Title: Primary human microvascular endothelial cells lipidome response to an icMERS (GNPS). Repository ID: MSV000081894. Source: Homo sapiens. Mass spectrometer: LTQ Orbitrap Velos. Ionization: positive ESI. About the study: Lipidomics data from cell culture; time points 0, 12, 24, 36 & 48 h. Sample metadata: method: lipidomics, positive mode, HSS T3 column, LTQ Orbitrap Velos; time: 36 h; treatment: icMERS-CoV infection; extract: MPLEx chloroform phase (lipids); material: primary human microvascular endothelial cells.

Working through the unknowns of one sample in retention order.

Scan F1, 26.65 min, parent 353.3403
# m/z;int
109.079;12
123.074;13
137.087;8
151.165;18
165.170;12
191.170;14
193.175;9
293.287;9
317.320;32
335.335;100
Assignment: Ion formula probably C23H45O2+.

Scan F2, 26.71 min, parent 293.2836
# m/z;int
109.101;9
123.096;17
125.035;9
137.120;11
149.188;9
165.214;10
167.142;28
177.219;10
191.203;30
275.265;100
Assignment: Ion formula probably C20H37O+. A better scan would help confirm this. Much of the strong signal is not assigned to this ion.

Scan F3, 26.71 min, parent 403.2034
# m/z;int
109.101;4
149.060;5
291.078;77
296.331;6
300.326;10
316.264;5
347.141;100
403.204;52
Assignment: Ion formula probably C23H32O4P+. Estimated probability 0.67.
Ranked candidates for C23H31O4P [M+H]+: Cc1cc2c(c(C(C)(C)C)c1)OP(=O)(O)Oc1c(cc(C)cc1C(C)(C)C)C2: 46% | not listed: 54%
Peak assignments: m/z 403.204 C23H32O4P+ (precursor) | m/z 347.141 C19H24O4P+ | m/z 291.078 C15H16O4P+ | m/z 109.101 C8H13+

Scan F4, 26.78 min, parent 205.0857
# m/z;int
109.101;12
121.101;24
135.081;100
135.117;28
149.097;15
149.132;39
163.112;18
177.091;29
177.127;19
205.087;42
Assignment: Ion formula probably C12H13O3+. Estimated probability 0.71.
Peak assignments: m/z 205.087 C12H13O3+ (precursor) | m/z 177.091 C11H13O2+ | m/z 149.097 C10H13O+ | m/z 135.081 C9H11O+ | m/z 121.101 C9H13+

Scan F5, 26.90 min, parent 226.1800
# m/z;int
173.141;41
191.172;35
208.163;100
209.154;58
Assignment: Ion formula C13H24NO2+; adduct and structure open. A better scan would help confirm this. Much of the strong signal is not assigned to this ion.

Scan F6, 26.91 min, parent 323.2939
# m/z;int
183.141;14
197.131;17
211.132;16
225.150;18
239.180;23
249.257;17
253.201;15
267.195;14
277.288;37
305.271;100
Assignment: Ion formula probably C21H39O2+. Much of the strong signal is not assigned to this ion.

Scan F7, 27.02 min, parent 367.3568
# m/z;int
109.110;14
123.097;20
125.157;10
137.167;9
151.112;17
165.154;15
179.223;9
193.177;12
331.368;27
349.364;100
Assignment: Ion formula probably C24H47O2+. Much of the strong signal is not assigned to this ion.

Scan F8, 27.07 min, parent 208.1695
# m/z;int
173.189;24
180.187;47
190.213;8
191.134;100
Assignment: Ion formula probably C13H22NO+. Much of the strong signal is not assigned to this ion.

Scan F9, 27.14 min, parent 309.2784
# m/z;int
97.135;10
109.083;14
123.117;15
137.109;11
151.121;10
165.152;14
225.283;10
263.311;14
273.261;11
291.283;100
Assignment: Ion formula probably C20H37O2+. Much of the strong signal is not assigned to this ion.

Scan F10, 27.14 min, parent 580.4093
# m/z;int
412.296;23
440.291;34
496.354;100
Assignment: Ion formula probably C35H54N3O4+. Estimated probability 0.64.
Peak assignments: m/z 496.354 C30H46N3O3+ | m/z 440.291 C26H38N3O3+ | m/z 412.296 C25H38N3O2+

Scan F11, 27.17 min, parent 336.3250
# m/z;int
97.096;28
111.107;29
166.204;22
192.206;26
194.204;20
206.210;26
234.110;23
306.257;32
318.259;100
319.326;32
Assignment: Ion formula probably C22H42NO+. A better scan would help confirm this. Much of the strong signal is not assigned to this ion.

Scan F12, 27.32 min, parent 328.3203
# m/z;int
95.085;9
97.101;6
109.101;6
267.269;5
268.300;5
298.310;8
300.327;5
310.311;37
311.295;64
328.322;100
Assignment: [M+H]+ of C20H41NO2; a weak lead is NAE 18:0, CCCCCCCCCCCCCCCCCC(=O)NCCO or something close to it. Class: Organonitrogen compounds. Estimated probability 0.69.
Ranked candidates for C20H41NO2 [M+H]+: NAE 18:0, CCCCCCCCCCCCCCCCCC(=O)NCCO: 69% | not listed: 31%
Peak assignments: m/z 328.322 C20H42NO2+ (precursor) | m/z 311.295 C20H39O2+ | m/z 310.311 C20H40NO+ | m/z 300.327 C19H42NO+ | m/z 298.310 C19H40NO+ | m/z 268.300 C18H38N+ | m/z 267.269 C18H35O+ | m/z 109.101 C8H13+ | m/z 97.101 C7H13+ | m/z 95.085 C7H11+

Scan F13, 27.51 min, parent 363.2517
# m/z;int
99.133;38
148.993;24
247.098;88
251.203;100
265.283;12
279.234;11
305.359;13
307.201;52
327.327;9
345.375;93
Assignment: Ion formula C20H36NaO4+; adduct and structure open. A better scan would help confirm this. Much of the strong signal is not assigned to this ion.

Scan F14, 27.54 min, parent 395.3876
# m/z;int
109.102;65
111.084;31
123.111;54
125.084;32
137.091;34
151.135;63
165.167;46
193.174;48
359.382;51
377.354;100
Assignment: Ion formula C26H51O2+; adduct and structure open. A better scan would help confirm this. Much of the strong signal is not assigned to this ion.

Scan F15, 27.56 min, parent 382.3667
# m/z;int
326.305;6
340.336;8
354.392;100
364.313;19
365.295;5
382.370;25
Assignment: Ion formula C24H48NO2+; adduct and structure open. A better scan would help confirm this. Much of the strong signal is not assigned to this ion.

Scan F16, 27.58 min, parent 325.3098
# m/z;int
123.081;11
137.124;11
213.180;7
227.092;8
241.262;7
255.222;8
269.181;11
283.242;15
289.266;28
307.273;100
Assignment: Ion formula C21H41O2+; adduct and structure open. A better scan would help confirm this. Much of the strong signal is not assigned to this ion.

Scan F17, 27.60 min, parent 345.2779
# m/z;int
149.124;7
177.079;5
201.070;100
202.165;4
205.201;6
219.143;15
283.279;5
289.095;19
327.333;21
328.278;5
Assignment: Ion formula C23H37O2+; adduct and structure open. A better scan would help confirm this. Much of the strong signal is not assigned to this ion.

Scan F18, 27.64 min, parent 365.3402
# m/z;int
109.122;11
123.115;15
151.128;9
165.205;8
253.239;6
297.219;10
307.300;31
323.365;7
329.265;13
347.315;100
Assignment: Ion formula C24H45O2+; adduct and structure open. A better scan would help confirm this. Much of the strong signal is not assigned to this ion.

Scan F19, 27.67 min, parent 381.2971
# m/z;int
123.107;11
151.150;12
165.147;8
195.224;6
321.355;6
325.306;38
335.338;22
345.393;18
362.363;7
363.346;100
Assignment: Ion formula probably C21H42NaO4+. A better scan would help confirm this. Much of the strong signal is not assigned to this ion.

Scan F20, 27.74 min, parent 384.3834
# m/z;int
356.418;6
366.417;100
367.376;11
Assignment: Ion formula probably C24H50NO2+. A better scan would help confirm this. Much of the strong signal is not assigned to this ion.

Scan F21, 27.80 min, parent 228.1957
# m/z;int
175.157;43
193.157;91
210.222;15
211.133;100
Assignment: Ion formula probably C13H26NO2+.

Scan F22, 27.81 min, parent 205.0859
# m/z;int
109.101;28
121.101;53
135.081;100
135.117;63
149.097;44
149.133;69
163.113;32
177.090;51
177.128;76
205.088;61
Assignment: Ion formula probably C12H13O3+.

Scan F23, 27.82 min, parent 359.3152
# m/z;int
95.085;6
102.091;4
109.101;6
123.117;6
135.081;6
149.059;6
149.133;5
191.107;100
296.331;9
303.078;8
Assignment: Ion formula probably C21H43O4+. Another ion of the same compound would help confirm this.

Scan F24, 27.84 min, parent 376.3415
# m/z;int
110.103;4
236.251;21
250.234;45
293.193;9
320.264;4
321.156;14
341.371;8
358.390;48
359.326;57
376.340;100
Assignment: Ion formula probably C21H46NO4+. Another ion of the same compound would help confirm this. Much of the strong signal is not assigned to this ion.

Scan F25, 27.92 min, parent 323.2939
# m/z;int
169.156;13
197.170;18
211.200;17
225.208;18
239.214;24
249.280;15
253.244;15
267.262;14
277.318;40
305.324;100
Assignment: Ion formula C21H39O2+; adduct and structure open. A better scan would help confirm this. Much of the strong signal is not assigned to this ion.

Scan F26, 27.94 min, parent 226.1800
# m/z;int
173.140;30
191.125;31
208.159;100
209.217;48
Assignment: Ion formula probably C13H24NO2+. Much of the strong signal is not assigned to this ion.

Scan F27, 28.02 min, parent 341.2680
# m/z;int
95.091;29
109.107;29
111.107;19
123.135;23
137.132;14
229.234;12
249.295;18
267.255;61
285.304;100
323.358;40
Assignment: Ion formula C20H37O4+; adduct and structure open. A better scan would help confirm this. Much of the strong signal is not assigned to this ion.

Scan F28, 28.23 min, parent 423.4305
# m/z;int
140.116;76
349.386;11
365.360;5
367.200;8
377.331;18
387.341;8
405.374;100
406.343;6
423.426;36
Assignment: Ion formula C27H55N2O+; adduct and structure open. A better scan would help confirm this. Much of the strong signal is not assigned to this ion.

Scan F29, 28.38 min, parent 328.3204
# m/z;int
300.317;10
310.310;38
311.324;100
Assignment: Ion formula C20H42NO2+; adduct and structure open. Much of the strong signal is not assigned to this ion.

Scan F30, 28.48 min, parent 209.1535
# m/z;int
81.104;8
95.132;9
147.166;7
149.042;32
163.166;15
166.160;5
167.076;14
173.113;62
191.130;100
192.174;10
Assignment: Ion formula C13H21O2+; adduct and structure open. A better scan would help confirm this. Much of the strong signal is not assigned to this ion.

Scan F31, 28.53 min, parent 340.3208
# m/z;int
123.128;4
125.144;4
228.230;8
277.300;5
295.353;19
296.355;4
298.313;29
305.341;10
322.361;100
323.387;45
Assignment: Ion formula probably C21H42NO2+. Much of the strong signal is not assigned to this ion.

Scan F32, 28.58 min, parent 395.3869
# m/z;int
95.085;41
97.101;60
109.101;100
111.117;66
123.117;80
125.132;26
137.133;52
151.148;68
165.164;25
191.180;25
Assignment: Ion C26H51O2+, likely [M+H]+ of C26H50O2; structure open. Estimated probability 0.80.
Peak assignments: m/z 191.180 C14H23+ | m/z 165.164 C12H21+ | m/z 151.148 C11H19+ | m/z 137.133 C10H17+ | m/z 125.132 C9H17+ | m/z 123.117 C9H15+ | m/z 111.117 C8H15+ | m/z 109.101 C8H13+ | m/z 97.101 C7H13+ | m/z 95.085 C7H11+

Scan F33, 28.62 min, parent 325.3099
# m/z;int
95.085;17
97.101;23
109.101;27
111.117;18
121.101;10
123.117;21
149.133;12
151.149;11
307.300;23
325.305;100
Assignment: Ion C21H41O2+, likely [M+H]+ of C21H40O2; structure open. Estimated probability 0.92.
Peak assignments: m/z 307.300 C21H39O+ | m/z 151.149 C11H19+ | m/z 149.133 C11H17+ | m/z 123.117 C9H15+ | m/z 121.101 C9H13+ | m/z 111.117 C8H15+ | m/z 109.101 C8H13+ | m/z 97.101 C7H13+ | m/z 95.085 C7H11+

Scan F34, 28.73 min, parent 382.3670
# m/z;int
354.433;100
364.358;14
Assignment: Ion formula C24H48NO2+; adduct and structure open. A better scan would help confirm this. Much of the strong signal is not assigned to this ion.
